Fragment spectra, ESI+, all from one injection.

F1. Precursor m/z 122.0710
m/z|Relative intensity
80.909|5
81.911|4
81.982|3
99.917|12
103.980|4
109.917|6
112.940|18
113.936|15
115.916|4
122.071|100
Reads as inorganic or metal-containing ion. tR 4.8 min.

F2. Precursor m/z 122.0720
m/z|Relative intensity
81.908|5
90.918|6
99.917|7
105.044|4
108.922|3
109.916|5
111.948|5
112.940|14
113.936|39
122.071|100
Reads as inorganic or metal-containing ion. tR 4.8 min.

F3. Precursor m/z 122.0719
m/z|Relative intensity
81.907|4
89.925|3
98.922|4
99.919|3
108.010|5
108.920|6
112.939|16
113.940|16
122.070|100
Reads as inorganic or metal-containing ion. tR 4.8 min.

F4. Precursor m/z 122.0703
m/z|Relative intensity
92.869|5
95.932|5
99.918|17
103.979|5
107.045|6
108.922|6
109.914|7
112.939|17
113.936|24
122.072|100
Reads as inorganic or metal-containing ion. tR 4.9 min.

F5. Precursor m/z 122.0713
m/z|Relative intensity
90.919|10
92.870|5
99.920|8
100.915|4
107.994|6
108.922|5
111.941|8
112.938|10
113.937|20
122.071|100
Reads as inorganic or metal-containing ion. tR 5.1 min.

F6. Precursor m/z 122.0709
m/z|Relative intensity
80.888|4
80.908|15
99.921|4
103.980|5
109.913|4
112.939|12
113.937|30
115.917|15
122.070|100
Reads as inorganic or metal-containing ion. tR 5.2 min.

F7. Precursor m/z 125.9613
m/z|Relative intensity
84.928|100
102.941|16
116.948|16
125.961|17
Reads as inorganic or metal-containing ion. tR 5.8 min.

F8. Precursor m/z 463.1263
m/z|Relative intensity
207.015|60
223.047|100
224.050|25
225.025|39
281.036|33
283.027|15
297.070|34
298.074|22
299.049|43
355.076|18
Ion formula probably C22H23O11+. Another ion of the same compound would help confirm this. Some main peaks are unassigned, so the spectrum may be mixed. tR 6.8 min.

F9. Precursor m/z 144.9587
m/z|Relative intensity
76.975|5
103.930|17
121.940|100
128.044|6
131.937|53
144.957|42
Reads as inorganic or metal-containing ion. tR 7.2 min.

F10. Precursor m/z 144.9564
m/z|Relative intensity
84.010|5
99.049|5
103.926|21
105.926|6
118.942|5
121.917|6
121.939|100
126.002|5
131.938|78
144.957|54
Reads as inorganic or metal-containing ion. tR 7.3 min.

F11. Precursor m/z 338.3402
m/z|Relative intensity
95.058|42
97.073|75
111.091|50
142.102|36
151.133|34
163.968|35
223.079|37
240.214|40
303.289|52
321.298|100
No formula scored well. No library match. tR 7.4 min.

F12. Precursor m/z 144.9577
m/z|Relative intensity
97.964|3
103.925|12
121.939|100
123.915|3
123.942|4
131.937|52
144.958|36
Reads as inorganic or metal-containing ion. tR 7.4 min.

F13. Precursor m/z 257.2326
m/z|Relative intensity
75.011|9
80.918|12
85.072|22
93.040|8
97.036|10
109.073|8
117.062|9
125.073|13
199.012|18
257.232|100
No formula scored well. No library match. tR 7.4 min.

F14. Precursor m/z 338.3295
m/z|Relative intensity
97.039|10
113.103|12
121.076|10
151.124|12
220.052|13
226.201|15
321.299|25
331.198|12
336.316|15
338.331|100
No formula scored well. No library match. tR 7.5 min.

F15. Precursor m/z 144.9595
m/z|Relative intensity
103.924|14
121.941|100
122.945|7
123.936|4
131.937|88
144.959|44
Reads as inorganic or metal-containing ion. tR 7.5 min.

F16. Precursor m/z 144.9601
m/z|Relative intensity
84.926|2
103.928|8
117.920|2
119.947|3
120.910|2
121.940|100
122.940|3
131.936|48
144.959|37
Reads as inorganic or metal-containing ion. tR 7.5 min.

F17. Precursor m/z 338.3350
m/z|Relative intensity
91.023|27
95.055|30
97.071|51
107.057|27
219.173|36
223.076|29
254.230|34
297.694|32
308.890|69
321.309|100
No formula scored well. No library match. tR 7.5 min.

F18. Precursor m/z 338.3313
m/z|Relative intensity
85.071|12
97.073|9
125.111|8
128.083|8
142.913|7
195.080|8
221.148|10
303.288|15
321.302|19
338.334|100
Mass differences fit NH3 to 321.302. No formula scored well. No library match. tR 7.5 min.

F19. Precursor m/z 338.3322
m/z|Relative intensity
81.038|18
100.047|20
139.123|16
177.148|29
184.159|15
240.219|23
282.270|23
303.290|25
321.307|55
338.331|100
No formula scored well. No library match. tR 7.6 min.

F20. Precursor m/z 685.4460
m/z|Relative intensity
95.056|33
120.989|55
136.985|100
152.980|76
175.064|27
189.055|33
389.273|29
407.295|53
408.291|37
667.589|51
No formula scored well. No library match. tR 7.7 min.

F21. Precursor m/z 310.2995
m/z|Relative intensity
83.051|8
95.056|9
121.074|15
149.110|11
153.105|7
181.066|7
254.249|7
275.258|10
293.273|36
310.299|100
Mass differences fit NH3 to 293.273. No formula scored well. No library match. tR 7.7 min.

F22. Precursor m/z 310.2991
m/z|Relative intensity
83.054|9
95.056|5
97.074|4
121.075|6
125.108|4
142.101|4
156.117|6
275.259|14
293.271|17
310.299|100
Mass differences fit NH3 to 293.271. No formula scored well. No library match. tR 7.7 min.

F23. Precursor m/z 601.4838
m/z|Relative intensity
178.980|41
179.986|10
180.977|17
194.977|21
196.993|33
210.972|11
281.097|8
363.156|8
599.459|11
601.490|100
No formula scored well. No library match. tR 7.7 min.

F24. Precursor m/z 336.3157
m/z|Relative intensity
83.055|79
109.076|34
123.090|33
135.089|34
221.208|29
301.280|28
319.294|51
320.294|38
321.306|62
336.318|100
No formula scored well. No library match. tR 7.8 min.

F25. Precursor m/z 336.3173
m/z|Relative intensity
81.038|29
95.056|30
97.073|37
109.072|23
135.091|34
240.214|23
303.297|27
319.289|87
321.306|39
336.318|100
Mass differences fit NH3 to 319.289. No formula scored well. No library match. tR 7.8 min.

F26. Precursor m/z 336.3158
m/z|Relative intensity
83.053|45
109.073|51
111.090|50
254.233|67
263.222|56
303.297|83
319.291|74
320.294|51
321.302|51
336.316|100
No formula scored well. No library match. tR 7.8 min.

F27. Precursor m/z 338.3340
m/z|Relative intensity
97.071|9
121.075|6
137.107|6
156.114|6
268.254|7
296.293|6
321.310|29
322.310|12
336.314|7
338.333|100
No formula scored well. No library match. tR 7.8 min.

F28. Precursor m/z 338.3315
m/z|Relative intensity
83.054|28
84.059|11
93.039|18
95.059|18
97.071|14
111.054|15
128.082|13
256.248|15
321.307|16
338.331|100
No formula scored well. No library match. tR 8.1 min.

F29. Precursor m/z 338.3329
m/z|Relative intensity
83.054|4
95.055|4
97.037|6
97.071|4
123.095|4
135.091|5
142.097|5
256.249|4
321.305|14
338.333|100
Mass differences fit NH3 to 321.305. No formula scored well. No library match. tR 8.1 min.

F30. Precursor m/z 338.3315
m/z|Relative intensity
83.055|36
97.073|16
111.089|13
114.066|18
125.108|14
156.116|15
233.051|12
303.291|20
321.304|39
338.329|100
Mass differences fit NH3 to 321.304. No formula scored well. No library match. tR 8.1 min.

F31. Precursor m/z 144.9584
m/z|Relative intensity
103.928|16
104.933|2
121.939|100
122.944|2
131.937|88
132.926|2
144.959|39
Reads as inorganic or metal-containing ion. tR 8.1 min.

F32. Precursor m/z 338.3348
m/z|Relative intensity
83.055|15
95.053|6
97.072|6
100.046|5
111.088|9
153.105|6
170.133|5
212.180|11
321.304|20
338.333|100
No formula scored well. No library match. tR 8.1 min.

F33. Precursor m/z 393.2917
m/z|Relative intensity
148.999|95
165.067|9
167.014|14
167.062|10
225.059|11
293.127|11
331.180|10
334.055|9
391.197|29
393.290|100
No formula scored well. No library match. tR 8.2 min.

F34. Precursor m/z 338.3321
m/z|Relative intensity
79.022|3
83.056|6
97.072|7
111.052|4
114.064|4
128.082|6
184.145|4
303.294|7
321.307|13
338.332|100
Mass differences fit H2O + NH3 to 303.294. No formula scored well. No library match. tR 8.2 min.

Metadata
Instrument: maXis
Study design: Evaluation of a fecal sampling kit by LC-MS, comparing swab storage solutions of 95% versus 100% ethanol. Kit components (swabs, solutions) and solvents were run as blanks alongside human fecal swab samples.
Run type: blank
Title: 20200205 FecalKit LCMS Evaluation
MassIVE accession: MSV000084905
